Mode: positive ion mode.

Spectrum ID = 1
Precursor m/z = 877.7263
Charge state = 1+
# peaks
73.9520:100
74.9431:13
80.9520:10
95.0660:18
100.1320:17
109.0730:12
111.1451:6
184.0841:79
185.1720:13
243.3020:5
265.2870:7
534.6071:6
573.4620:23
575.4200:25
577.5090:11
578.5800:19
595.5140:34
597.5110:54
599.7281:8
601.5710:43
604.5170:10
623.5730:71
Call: The ion is C55H98NaO6+. A better scan would help confirm this. Elutes at 40.4 min.

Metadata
Organism or sample type: Homo sapiens
Instrument: Orbitrap Eclipse
Study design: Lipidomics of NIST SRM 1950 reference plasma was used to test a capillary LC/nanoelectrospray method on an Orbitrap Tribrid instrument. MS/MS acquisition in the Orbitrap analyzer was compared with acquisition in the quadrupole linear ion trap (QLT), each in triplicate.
Method: MS/MS in quadrupole linear ion trap
Material: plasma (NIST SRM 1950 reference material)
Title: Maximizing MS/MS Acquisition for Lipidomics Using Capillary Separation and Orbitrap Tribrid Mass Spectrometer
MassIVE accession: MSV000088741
